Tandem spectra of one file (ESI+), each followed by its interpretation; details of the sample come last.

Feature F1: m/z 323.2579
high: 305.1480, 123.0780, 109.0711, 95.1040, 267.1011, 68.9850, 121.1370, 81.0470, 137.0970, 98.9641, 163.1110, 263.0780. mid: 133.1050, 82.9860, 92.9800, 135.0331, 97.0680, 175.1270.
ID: Best ion formula, uncertain: C20H35O3+. Eluted at 859 s.

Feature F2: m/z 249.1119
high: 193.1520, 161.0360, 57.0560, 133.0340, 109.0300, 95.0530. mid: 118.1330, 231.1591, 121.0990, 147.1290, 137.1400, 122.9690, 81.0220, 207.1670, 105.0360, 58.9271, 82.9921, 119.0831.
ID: Best ion formula, uncertain: C14H17O4+. This scan alone may not settle the call. Much of the strong signal is not assigned to this ion. Eluted at 861 s.

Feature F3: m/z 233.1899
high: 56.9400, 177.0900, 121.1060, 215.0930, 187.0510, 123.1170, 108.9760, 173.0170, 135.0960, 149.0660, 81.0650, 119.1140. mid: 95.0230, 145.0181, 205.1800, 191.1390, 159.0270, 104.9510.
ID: Best ion formula, uncertain: C16H25O+. Eluted at 860 s.

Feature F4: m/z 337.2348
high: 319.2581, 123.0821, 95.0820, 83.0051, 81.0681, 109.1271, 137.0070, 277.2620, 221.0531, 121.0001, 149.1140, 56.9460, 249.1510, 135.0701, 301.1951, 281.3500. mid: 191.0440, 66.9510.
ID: Best ion formula, uncertain: C18H34NaO4+. This spectrum alone may not be enough to confirm it. Eluted at 860 s.

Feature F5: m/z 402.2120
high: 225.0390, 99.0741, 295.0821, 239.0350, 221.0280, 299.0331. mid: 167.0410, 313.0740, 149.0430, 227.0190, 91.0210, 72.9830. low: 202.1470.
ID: Best ion formula, uncertain: C19H32NO8+. This scan alone may not settle the call. Much of the strong signal is not assigned to this ion. Eluted at 861 s.

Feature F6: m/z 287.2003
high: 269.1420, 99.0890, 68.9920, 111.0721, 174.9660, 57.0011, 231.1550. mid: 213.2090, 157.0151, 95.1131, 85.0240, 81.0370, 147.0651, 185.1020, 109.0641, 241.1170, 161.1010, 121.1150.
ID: Best ion formula, uncertain: C19H27O2+. This scan alone may not settle the call. Much of the strong signal is not assigned to this ion. Eluted at 861 s.

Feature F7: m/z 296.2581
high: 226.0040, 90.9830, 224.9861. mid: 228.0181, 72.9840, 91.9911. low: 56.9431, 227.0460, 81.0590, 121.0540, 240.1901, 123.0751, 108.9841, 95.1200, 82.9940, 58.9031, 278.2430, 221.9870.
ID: Best ion formula, uncertain: C18H34NO2+. Much of the strong signal is not assigned to this ion. Eluted at 861 s.

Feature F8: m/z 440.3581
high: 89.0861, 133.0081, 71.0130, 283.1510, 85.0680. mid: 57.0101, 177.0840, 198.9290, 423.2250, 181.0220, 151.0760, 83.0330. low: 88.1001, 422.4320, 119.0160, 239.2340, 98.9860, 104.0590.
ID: Ion formula C22H50NO7+; adduct and structure open. This scan alone may not settle the call. Much of the strong signal is not assigned to this ion. Eluted at 861 s.

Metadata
Sample origin: Homo sapiens
Acquired on: Orbitrap Eclipse
Material: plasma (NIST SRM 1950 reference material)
Method: MS/MS in quadrupole linear ion trap
Dataset: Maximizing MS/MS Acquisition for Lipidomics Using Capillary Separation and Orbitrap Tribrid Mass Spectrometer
